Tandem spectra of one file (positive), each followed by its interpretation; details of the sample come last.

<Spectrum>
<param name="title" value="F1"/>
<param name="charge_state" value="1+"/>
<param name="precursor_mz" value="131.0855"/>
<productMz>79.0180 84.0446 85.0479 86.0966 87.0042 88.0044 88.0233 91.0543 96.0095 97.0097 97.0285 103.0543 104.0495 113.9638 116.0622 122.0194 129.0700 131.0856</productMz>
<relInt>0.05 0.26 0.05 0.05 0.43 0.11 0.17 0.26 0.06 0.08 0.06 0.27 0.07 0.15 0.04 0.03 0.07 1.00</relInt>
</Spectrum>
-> Neutral losses: C2H4 to 103.0543. Small ions: 129.0700 C10H9+, 103.0543 C8H7+, 91.0543 C7H7+. Often a marker: 91.0543 (benzyl or tropylium); isomers are possible. Retention 174 s.

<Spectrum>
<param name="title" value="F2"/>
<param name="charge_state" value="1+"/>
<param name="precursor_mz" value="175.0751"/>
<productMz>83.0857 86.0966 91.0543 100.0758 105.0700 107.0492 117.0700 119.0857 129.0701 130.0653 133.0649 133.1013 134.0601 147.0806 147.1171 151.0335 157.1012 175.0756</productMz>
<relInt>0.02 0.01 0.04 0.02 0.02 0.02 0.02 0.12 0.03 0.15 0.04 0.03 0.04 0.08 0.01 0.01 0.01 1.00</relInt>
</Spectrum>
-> Neutral losses: CO to 147.0806, C2H2O to 133.0649, CH2O2 to 129.0701. Tentative composition C11H11O2+. Retention 175 s.

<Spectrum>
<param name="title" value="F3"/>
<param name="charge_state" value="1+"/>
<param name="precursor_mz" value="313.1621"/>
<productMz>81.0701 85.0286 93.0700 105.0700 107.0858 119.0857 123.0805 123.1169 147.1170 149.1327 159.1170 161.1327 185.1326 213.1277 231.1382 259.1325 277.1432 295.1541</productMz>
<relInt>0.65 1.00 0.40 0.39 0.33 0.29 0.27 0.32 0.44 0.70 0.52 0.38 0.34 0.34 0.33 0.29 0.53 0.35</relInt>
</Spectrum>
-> Tentative composition C14H26NaO6+. The call may need more than this one scan. Retention 176 s.

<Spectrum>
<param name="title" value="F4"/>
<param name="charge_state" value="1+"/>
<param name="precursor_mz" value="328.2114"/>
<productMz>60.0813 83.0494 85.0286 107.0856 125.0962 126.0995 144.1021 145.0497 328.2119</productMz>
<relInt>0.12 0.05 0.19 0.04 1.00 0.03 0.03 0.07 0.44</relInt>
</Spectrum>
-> Tentative composition C17H30NO5+. Retention 176 s.

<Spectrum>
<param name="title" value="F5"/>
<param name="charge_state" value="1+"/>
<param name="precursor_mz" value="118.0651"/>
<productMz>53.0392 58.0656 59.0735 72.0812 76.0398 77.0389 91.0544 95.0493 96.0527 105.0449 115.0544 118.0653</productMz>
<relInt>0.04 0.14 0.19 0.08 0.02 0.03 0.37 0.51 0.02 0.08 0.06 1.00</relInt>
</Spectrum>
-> Neutral losses: HCN to 91.0544. Composition C8H8N+; not identified further. Retention 176 s.

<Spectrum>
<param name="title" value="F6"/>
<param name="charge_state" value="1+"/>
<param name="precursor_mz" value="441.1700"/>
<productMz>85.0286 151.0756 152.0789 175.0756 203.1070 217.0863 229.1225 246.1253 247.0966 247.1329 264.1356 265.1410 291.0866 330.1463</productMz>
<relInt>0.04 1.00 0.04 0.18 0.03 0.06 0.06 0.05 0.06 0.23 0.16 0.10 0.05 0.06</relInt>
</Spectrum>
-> Tentative formulas, best first: C20H29N2O7S+, score 0.28. Retention 177 s.

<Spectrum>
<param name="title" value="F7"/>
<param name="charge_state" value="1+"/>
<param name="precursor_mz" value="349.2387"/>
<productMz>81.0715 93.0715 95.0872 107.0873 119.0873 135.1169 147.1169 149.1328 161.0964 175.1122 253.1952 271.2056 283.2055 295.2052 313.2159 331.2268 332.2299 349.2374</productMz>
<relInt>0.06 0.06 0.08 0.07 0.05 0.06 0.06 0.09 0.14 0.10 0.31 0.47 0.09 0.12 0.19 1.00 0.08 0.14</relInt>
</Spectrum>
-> Assigned ions: 331.2268 C21H31O3+, 271.2056 C19H27O+, 253.1952 C19H25+. [M+H]+ of C21H32O4; best candidate, uncertain: Alfadolone, CC12CC(=O)C3C(CCC4CC(O)CCC43C)C1CCC2C(=O)CO. Likely class: Steroids and steroid derivatives. Retention 178 s.
Structure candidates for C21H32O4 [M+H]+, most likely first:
  Alfadolone, CC12CC(=O)C3C(CCC4CC(O)CCC43C)C1CCC2C(=O)CO (0.54)
  CC(=O)C1(O)CCC2C3CCC4CC(O)CCC4(C)C3C(=O)CC21C (0.19)
  CC12CCC3C(CCC4=CC(=O)CC(O)C43C)C1CCC2C(O)CO (0.05)
  CC(=O)C1CCC2C3CCC4CC(O)C(O)CC4(C)C3C(=O)CC12C (0.03)
  something else (0.19)

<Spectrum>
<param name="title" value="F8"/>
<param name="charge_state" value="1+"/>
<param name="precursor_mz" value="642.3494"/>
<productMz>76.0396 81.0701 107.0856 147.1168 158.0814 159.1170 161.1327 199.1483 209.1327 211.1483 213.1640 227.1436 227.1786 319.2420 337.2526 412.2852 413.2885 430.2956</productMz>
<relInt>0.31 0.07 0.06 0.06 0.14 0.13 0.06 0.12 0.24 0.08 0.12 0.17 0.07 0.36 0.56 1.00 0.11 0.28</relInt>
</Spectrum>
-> Fragments: 430.2956 C26H40NO4+, 412.2852 C26H38NO3+, 337.2526 C24H33O+, 319.2420 C24H31+, 209.1327 C16H17+, 76.0396 C2H6NO2+. [M+H]+ of C32H51NO12; a weak lead is CC(CCC(=O)NCC(=O)O)C1CCC2C3C(O)CC4CC(OC5OC(C(=O)O)C(O)C(O)C5O)CCC4(C)C3CC(O)C12C or something close to it. Likely class: Steroids and steroid derivatives. Retention 179 s.
Structure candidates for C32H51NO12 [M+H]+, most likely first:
  CC(CCC(=O)NCC(=O)O)C1CCC2C3C(O)CC4CC(OC5OC(C(=O)O)C(O)C(O)C5O)CCC4(C)C3CC(O)C12C (0.13)
  CC(CCC(=O)NCC(=O)O)C1CCC2C3CCC4CC(OC5OC(C(=O)O)C(O)C(O)C5O)CC(O)C4(C)C3CC(O)C12C (0.04)
  CC(CCC(=O)NCC(=O)O)C1CCC2C3C(O)CC4CC(O)CCC4(C)C3CC(OC3OC(C(=O)O)C(O)C(O)C3O)C12C (in silico) (0.03)
  something else (0.80)

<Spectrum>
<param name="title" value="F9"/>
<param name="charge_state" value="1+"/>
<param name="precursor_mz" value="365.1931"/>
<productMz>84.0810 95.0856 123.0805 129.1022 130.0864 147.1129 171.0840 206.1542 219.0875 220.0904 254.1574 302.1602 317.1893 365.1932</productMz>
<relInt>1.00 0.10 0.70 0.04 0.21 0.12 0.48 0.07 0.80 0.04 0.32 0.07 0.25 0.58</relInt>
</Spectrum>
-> Neutral losses: CH4S to 317.1893. Small ions: 147.1129 C6H15N2O2+, 130.0864 C6H12NO2+, 123.0805 C8H11O+, 95.0856 C7H11+, 84.0810 C5H10N+. Often a marker: 84.0810 (lysine or pipecolate immonium); isomers are possible. Tentative formulas, best first: C16H33N2O3S2+, score 0.51. If right, neutral C16H32N2O3S2, [M+H]+. Retention 180 s.

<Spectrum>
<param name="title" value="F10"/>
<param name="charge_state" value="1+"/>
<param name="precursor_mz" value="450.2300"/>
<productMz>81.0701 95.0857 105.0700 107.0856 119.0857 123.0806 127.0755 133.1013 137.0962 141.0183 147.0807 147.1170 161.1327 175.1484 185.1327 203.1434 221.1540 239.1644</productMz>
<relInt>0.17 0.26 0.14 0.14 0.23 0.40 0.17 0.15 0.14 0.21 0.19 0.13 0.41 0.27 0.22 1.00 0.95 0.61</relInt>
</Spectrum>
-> Small ions: 161.1327 C12H17+, 123.0806 C8H11O+, 119.0857 C9H11+, 95.0857 C7H11+, 81.0701 C6H9+. Tentative formulas, best first: C27H32NO5+, score 0.13. Retention 180 s.

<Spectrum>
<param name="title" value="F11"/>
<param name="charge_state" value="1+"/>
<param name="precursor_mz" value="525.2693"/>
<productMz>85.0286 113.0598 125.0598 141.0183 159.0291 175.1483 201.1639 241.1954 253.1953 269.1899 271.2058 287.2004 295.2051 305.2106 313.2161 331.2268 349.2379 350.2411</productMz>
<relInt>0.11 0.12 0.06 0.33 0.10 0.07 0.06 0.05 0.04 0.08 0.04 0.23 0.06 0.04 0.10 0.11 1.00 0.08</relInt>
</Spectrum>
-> Neutral losses: C6H8O6 to 349.2379. [M+H]+ of C27H40O10; a weak lead is CC12CC(=O)C3C(CCC4CC(O)CCC43C)C1CCC2C(=O)COC1OC(C(=O)O)C(O)C(O)C1O or something close to it. Likely class: Steroids and steroid derivatives. Retention 185 s.
Structure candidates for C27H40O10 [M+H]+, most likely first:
  CC12CC(=O)C3C(CCC4CC(O)CCC43C)C1CCC2C(=O)COC1OC(C(=O)O)C(O)C(O)C1O (0.28)
  something else (0.72)

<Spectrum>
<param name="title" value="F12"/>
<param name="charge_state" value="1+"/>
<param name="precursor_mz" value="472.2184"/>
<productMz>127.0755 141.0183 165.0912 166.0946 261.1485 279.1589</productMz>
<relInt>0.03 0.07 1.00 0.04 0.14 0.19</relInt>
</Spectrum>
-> [M+NH4]+ of C22H30O10; probably alpha-CEHC glucuronide, Cc1c(C)c2c(c(C)c1OC1OC(C(=O)O)C(O)C(O)C1O)CCC(C)(CCC(=O)O)O2 or a near isomer. Likely class: Organooxygen compounds. Retention 185 s.
Structure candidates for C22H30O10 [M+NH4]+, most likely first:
  alpha-CEHC glucuronide, Cc1c(C)c2c(c(C)c1OC1OC(C(=O)O)C(O)C(O)C1O)CCC(C)(CCC(=O)O)O2 (0.36)
  something else (0.64)

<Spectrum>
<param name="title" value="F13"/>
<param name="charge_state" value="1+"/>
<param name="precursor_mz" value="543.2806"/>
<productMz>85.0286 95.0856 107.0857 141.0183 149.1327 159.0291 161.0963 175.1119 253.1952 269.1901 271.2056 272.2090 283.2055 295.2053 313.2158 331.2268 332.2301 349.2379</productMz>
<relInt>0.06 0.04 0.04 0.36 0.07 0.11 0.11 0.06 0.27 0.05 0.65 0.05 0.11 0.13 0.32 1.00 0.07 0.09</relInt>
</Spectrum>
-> Fragment formulas: 331.2268 C21H31O3+, 313.2158 C21H29O2+, 295.2053 C21H27O+, 271.2056 C19H27O+, 253.1952 C19H25+, 141.0183 C6H5O4+. [M+H]+ of C27H42O11; a weak lead is Cortolone-3-glucuronide, CC12CC(OC3OC(C(=O)O)C(O)C(O)C3O)CCC1CCC1C2C(=O)CC2(C)C1CCC2(O)C(O)CO or something close to it. Likely class: Steroids and steroid derivatives. Retention 186 s.
Structure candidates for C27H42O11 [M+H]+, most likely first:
  CC12CCC(OC3OC(C(=O)O)C(O)C(O)C3O)CC1CCC1C2C(=O)CC2(C)C1CCC2(O)C(O)CO (0.23)
  Cortolone-3-glucuronide, CC12CC(OC3OC(C(=O)O)C(O)C(O)C3O)CCC1CCC1C2C(=O)CC2(C)C1CCC2(O)C(O)CO (0.13)
  CC12CCC(O)CC1CCC1C2C(O)CC2(C)C1CCC2(O)C(=O)COC1OC(C(=O)O)C(O)C(O)C1O (0.05)
  something else (0.59)

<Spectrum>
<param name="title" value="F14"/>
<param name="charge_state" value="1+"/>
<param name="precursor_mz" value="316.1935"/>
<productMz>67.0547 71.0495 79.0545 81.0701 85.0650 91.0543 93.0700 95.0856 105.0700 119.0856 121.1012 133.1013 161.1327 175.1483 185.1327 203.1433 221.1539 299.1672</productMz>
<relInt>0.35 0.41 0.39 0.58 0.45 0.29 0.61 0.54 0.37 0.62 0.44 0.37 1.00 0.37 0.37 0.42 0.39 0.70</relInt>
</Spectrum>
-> Neutral losses: NH3 to 299.1672. Peaks explained: 299.1672 C16H27O3S+, 161.1327 C12H17+, 119.0856 C9H11+. Tentative composition C16H30NO3S+. Retention 187 s.

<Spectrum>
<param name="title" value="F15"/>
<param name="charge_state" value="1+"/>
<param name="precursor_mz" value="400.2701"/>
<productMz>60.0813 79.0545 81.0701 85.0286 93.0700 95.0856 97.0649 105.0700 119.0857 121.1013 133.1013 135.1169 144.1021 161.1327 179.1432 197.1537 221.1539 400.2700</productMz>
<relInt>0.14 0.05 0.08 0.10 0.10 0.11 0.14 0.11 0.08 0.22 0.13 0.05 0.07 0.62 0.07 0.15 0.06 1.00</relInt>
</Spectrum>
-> Fragment formulas: 197.1537 C12H21O2+, 161.1327 C12H17+, 121.1013 C9H13+. A weak lead: CAR 14:2;O2, C21H37NO6, [M+H]+. Retention 187 s.

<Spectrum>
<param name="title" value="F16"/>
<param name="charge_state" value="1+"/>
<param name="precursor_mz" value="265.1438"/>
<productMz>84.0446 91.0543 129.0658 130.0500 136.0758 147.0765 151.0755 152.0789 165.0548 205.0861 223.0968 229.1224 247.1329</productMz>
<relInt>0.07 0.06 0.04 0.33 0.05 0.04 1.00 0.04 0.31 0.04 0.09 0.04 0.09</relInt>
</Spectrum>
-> [M+H]+ of C15H20O4; best candidate, uncertain: Gamma-CEHC, Cc1c(O)cc2c(c1C)OC(C)(CCC(=O)O)CC2. Retention 187 s.
Structure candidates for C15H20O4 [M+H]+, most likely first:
  Gamma-CEHC, Cc1c(O)cc2c(c1C)OC(C)(CCC(=O)O)CC2 (0.64)
  Cc1cc(O)c(C)c2c1OC(C)(CCC(=O)O)CC2 (0.10)
  something else (0.26)

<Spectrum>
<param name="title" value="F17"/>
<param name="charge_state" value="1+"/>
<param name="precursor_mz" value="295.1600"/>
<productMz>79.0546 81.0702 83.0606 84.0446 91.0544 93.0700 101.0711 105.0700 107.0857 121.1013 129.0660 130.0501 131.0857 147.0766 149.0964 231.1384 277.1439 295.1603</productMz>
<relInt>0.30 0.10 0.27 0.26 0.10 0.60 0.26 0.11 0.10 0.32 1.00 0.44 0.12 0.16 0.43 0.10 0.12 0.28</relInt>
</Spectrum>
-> Small ions: 130.0501 C5H8NO3+, 129.0660 C5H9N2O2+, 93.0700 C7H9+, 83.0606 C4H7N2+, 79.0546 C6H7+. Retention 188 s.

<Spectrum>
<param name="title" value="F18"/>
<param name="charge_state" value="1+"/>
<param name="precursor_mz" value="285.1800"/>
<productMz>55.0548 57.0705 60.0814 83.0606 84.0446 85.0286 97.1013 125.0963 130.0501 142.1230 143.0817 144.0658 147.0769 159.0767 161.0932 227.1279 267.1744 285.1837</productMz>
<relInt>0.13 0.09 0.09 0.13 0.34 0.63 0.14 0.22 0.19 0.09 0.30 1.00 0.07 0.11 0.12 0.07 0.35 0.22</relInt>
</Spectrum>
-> Main product ions: 144.0658 C6H10NO3+, 143.0817 C6H11N2O2+, 130.0501 C5H8NO3+, 125.0963 C8H13O+, 85.0286 C4H5O2+, 84.0446 C4H6NO+. C14H25N2O4+; most likely C14H24N2O4 as [M+H]+. No structure assigned. Retention 189 s.

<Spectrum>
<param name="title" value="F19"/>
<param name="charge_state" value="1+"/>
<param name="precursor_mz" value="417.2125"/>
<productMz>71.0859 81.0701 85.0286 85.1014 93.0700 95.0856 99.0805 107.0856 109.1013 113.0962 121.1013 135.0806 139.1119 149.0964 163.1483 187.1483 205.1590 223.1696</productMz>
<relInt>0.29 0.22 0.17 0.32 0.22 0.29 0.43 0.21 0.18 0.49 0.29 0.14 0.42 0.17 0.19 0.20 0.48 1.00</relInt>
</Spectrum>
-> C20H33O9+; most likely C20H32O9 as [M+H]+. No structure assigned. Retention 191 s.

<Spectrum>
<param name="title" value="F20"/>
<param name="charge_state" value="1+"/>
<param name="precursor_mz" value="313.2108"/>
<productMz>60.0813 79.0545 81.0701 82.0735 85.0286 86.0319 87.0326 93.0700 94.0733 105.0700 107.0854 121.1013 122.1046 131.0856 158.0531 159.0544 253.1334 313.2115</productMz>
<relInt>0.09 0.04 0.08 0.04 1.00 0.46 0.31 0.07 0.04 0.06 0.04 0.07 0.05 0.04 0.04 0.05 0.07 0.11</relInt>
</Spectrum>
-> Small ions: 121.1013 C9H13+, 93.0700 C7H9+, 85.0286 C4H5O2+, 81.0701 C6H9+, 60.0813 C3H10N+. Often a marker: 85.0286 (the acylcarnitine marker); isomers are possible. Retention 191 s.

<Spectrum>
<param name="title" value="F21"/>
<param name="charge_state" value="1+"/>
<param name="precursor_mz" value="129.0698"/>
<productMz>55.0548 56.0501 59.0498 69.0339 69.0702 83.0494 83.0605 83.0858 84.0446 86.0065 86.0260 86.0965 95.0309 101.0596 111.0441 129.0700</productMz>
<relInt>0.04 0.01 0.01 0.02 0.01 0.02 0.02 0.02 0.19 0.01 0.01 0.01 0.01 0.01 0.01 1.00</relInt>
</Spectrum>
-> Tentative composition C10H9+. Possibly formed in the source. Retention 192 s.

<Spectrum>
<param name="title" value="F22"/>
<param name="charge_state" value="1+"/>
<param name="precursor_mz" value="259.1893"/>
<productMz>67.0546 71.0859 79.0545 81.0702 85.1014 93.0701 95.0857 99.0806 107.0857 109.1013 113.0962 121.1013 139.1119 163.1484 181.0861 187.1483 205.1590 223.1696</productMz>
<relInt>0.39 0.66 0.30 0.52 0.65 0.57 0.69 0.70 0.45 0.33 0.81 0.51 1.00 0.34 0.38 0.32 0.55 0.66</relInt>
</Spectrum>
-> Fragment formulas: 223.1696 C14H23O2+, 139.1119 C9H15O+, 113.0962 C7H13O+, 99.0806 C6H11O+, 95.0857 C7H11+, 71.0859 C5H11+. A weak lead: FA 14:1;O2, C14H26O4, [M+H]+. Retention 192 s.

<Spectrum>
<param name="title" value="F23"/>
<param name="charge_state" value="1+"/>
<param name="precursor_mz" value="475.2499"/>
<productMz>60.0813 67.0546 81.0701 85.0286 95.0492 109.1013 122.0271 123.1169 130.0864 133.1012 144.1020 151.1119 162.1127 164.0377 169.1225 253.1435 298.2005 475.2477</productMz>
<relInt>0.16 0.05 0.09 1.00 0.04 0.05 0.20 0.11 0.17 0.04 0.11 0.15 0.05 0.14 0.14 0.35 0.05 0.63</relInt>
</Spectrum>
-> Main product ions: 253.1435 C14H21O4+, 130.0864 C6H12NO2+, 122.0271 C3H8NO2S+, 85.0286 C4H5O2+. C22H39N2O7S+; most likely C22H38N2O7S as [M+H]+. No structure assigned. Retention 193 s.
Structure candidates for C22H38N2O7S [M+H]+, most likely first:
  CCCCCC=CC(CC(=O)OC(CC(=O)[O-])C[N+](C)(C)C)SCC(NC(C)=O)C(=O)O (in silico) (0.17)
  something else (0.83)

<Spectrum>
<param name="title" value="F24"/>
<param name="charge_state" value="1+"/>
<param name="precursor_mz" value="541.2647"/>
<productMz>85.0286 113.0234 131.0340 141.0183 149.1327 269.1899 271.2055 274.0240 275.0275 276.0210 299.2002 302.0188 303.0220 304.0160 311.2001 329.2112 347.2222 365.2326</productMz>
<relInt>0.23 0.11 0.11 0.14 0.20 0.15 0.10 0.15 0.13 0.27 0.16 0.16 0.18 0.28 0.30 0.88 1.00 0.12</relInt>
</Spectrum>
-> Neutral losses: C6H8O6 to 365.2326. [M+H]+ of C27H40O11; a weak lead is CC12CCC(OC3OC(C(=O)O)C(O)C(O)C3O)CC1CCC1C2C(=O)CC2(C)C1CCC2(O)C(=O)CO or something close to it. Likely class: Steroids and steroid derivatives. Retention 193 s.
Structure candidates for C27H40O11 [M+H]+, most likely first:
  CC12CCC(OC3OC(C(=O)O)C(O)C(O)C3O)CC1CCC1C2C(=O)CC2(C)C1CCC2(O)C(=O)CO (0.33)
  CC12CCC(O)CC1CCC1C2C(=O)CC2(C)C1CCC2(O)C(=O)COC1OC(C(=O)O)C(O)C(O)C1O (0.23)
  something else (0.44)

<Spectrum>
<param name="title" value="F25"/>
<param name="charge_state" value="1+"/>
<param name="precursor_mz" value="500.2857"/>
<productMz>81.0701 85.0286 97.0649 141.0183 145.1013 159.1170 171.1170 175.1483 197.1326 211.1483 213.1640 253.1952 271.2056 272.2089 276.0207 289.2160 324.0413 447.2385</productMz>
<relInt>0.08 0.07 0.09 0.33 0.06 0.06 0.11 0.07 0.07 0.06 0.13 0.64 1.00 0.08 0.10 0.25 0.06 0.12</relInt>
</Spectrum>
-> Assigned ions: 447.2385 C25H35O7+, 289.2160 C19H29O2+, 271.2056 C19H27O+, 253.1952 C19H25+, 213.1640 C16H21+, 141.0183 C6H5O4+. [M+NH4]+ of C25H38O9; a weak lead is 11-beta-hydroxyandrosterone-3-glucuronide, CC12CC(O)C3C(CCC4CC(OC5OC(C(=O)O)C(O)C(O)C5O)CCC43C)C1CCC2=O or something close to it. Likely class: Steroids and steroid derivatives. Retention 194 s.
Structure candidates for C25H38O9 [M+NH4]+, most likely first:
  11-beta-hydroxyandrosterone-3-glucuronide, CC12CC(O)C3C(CCC4CC(OC5OC(C(=O)O)C(O)C(O)C5O)CCC43C)C1CCC2=O (0.41)
  CC12CCC3C(CCC4CC(OC5OC(C(=O)O)C(O)C(O)C5O)CC(O)C43C)C1CCC2=O (0.07)
  something else (0.52)

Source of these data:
Organism or sample type: Homo sapiens
Instrument: Q Exactive
Study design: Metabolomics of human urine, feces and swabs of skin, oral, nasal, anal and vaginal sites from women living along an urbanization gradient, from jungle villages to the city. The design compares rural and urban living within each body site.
Sample: clinical group: healthy; extract: methanol; material: urine; method: C18 positive ESI, Q Exactive
Dataset: Amerindians UrbanizationGradient
